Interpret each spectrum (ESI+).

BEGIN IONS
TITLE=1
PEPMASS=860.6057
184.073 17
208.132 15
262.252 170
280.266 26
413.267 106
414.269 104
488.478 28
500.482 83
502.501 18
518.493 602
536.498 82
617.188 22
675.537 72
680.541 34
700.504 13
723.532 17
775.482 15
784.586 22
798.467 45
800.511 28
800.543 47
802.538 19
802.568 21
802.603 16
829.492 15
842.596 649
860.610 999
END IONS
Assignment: Tentatively the lipid Hex2Cer 34:2;O2 (C46H85NO13, [M+H]+). Retention 321 s.
Peaks:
  m/z 262.252 C18H32N+
  m/z 414.269 C18H40NO9+
  m/z 500.482 C34H62NO+
  m/z 518.493 C34H64NO2+
  m/z 842.596 C46H84NO12+ (H2O lost)
  m/z 860.610 precursor

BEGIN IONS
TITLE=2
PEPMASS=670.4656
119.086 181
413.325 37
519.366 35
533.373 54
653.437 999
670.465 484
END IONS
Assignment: By mass alone: 119.086 C9H11+. Tentative formulas, best first: C35H64N3O9+ (score 0.10, explains 95%). Retention 325 s.

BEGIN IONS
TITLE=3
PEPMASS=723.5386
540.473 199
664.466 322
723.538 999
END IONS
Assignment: Tentatively the lipid SM 34:2;O2 (C39H77N2O6P, [M+Na]+). Retention 325 s.
Peaks:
  m/z 540.473 C34H63NNaO2+ (C5H14NO4P lost)
  m/z 664.466 C36H68NNaO6P+ (C3H9N lost)
  m/z 723.538 precursor

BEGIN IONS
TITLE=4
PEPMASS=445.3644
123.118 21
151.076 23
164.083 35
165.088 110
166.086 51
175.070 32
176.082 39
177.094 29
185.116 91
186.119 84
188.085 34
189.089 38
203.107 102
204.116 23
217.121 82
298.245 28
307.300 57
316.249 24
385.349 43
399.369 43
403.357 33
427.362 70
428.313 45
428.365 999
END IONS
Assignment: Tentative formulas, best first: C29H49O3+ (score 0.16, explains 42%). Retention 327 s.

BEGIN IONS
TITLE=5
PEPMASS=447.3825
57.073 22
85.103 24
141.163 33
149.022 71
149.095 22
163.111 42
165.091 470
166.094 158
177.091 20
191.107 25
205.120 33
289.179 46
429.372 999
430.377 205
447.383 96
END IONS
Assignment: Tentative composition C29H51O3+. Another ion of the same compound would help confirm this. Retention 327 s.
Peaks:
  m/z 163.111 C11H15O+
  m/z 165.091 C10H13O2+
  m/z 429.372 C29H49O2+ (H2O lost)
  m/z 447.383 precursor

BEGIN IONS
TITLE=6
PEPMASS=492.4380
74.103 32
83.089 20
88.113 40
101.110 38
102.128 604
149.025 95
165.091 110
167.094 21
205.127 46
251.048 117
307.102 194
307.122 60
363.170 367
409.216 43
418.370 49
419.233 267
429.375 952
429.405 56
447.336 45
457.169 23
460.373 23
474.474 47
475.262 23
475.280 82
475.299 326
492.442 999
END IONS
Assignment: Tentative composition C31H58NO3+. This scan alone may not settle the call. Retention 328 s.
Peaks:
  m/z 165.091 C10H13O2+
  m/z 418.370 C27H48NO2+ (C4H10O lost)
  m/z 429.375 C29H49O2+ (C2H9NO lost)
  m/z 492.442 precursor

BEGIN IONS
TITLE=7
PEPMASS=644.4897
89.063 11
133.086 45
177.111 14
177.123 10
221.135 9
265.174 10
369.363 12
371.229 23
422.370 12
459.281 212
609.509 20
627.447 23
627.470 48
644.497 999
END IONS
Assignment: [M+NH4]+ of C32H66O11; a weak lead is CCCCCCCCCCCCOCCOCCOCCOCCOCCOCCOCCOCCOCCOCCO or something close to it. Class: Organooxygen compounds. Retention 330 s.
Peaks:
  m/z 133.086 C6H13O3+
  m/z 371.229 C16H35O9+
  m/z 459.281 C20H43O11+ (C12H27N lost)
  m/z 627.470 C32H67O11+ (NH3 lost)
  m/z 644.497 precursor
Ranked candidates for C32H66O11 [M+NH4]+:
  0.22 CCCCCCCCCCCCOCCOCCOCCOCCOCCOCCOCCOCCOCCOCCO
  0.03 CCCCCCCCCCC(C)OCCOCCOCCOCCOCCOCCOCCOCCOCCOCCO (in silico)
  0.75 something else

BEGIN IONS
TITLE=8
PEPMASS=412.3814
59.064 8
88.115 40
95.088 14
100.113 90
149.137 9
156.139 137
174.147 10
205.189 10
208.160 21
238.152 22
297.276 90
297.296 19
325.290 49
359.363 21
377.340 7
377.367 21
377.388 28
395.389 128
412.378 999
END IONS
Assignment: By mass alone: 156.139 C9H18NO+, 100.113 C6H14N+. Retention 332 s.

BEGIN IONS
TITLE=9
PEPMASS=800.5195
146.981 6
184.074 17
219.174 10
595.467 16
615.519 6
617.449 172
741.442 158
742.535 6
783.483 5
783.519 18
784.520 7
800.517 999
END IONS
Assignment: Tentatively the lipid PC 36:6 (C44H76NO8P, [M+Na]+). Retention 336 s.
Peaks:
  m/z 219.174 C15H23O+
  m/z 783.519 C44H75NNaO7P+•
  m/z 800.517 precursor

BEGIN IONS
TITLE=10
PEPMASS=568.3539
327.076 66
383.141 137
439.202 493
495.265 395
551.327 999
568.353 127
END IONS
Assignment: Likely formula C34H47O4P ([M+NH4]+, ion C34H51NO4P+). Retention 337 s.
Peaks:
  m/z 383.141 C22H24O4P+ (C12H27N lost)
  m/z 439.202 C26H32O4P+ (C8H19N lost)
  m/z 495.265 C30H40O4P+ (C4H11N lost)
  m/z 551.327 C34H48O4P+ (NH3 lost)
  m/z 568.353 precursor
Ranked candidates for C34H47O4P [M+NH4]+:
  0.22 bis(2,4-ditert-butylphenyl) phenyl phosphate, CC(C)(C)c1ccc(OP(=O)(Oc2ccccc2)Oc2ccc(C(C)(C)C)cc2C(C)(C)C)c(C(C)(C)C)c1
  0.12 CC(C)(C)c1ccc(OP(=O)(Oc2ccc(C(C)(C)C)cc2)Oc2ccc(C(C)(C)C)cc2C(C)(C)C)cc1 (in silico)
  0.66 something else

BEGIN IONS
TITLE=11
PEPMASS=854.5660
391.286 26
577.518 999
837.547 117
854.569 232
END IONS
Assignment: Tentative composition C50H81NO8P+. Another ion of the same compound would help confirm this. Retention 339 s.
Peaks:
  m/z 577.518 C37H69O4+
  m/z 837.547 C50H78O8P+ (NH3 lost)
  m/z 854.569 precursor

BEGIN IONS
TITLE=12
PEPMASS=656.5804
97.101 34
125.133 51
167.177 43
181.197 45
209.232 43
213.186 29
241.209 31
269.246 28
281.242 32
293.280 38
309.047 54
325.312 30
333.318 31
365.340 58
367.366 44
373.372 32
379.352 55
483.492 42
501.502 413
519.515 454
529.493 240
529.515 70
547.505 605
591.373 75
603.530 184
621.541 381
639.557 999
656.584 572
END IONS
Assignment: Mass differences fit NH3 to 639.557. By mass alone: 125.133 C9H17+. Retention 348 s.

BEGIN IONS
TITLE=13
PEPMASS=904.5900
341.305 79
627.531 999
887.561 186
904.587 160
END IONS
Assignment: Tentative composition C47H87NO13P+. Another ion of the same compound would help confirm this. Retention 350 s.

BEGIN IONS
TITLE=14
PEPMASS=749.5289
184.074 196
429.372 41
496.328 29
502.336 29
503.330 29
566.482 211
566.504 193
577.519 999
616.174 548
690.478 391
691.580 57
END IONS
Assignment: Likely formula C40H77O10P ([M+H]+, ion C40H78O10P+). This scan alone may not settle the call. Retention 351 s.
Peaks:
  m/z 566.504 C39H66O2+•
  m/z 577.519 C37H69O4+ (C3H9O6P lost)

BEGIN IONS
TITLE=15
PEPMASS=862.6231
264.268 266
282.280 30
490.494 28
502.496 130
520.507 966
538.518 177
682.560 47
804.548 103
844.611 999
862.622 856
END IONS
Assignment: Tentatively the lipid Hex2Cer 34:1;O2 (C46H87NO13, [M+H]+). Retention 352 s.
Peaks:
  m/z 264.268 C18H34N+
  m/z 502.496 C34H64NO+
  m/z 520.507 C34H66NO2+
  m/z 538.518 C34H68NO3+
  m/z 682.560 C40H76NO7+ (C6H12O6 lost)
  m/z 804.548 C42H78NO13+ (C4H10 lost)
  m/z 844.611 C46H86NO12+ (H2O lost)
  m/z 862.622 precursor

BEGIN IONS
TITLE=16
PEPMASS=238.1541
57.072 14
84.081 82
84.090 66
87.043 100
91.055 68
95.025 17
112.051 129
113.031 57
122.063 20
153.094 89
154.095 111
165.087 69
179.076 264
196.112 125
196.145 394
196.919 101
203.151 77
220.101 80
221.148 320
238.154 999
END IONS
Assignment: By mass alone: 112.051 C4H6N3O+, 91.055 C7H7+, 84.081 C5H10N+. Retention 353 s.

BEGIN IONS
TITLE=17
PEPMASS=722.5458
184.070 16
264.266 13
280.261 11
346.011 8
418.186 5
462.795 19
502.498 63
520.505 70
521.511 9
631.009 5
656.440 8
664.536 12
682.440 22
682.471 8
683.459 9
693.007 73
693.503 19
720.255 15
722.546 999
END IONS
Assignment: The ion is C40H78NNaO6P+. Another ion of the same compound would help confirm this. Retention 355 s.

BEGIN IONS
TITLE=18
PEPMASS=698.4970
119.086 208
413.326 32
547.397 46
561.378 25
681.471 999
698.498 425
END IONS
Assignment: Tentative composition C42H68NO7+. Retention 366 s.
Peaks:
  m/z 119.086 C9H11+
  m/z 547.397 C33H55O6+ (C9H13NO lost)
  m/z 681.471 C42H65O7+ (NH3 lost)
  m/z 698.498 precursor
Ranked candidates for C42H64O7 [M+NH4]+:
  0.14 CCCCCCCCCCCCCCCCCC(=O)OCC(O)C1OC(c2ccc(C)c(C)c2)OC2COC(c3ccc(C)c(C)c3)OC21
  0.86 something else

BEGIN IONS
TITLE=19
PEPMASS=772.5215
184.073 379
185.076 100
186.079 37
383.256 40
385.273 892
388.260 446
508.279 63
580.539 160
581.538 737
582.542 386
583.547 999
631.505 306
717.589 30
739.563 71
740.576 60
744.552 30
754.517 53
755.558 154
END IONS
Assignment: Tentative composition C45H75NO7P+. Retention 377 s.
Peaks:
  m/z 184.073 C5H15NO4P+
  m/z 388.260 C20H39NO4P+
  m/z 583.547 C40H71O2+ (C5H4NO5P lost)
  m/z 754.517 C45H73NO6P+ (H2O lost)

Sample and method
Sample origin: Homo sapiens
Sample: clinical group: Sudden Infant Death Syndrome; material: postmortem serum; method: positive mode
Title: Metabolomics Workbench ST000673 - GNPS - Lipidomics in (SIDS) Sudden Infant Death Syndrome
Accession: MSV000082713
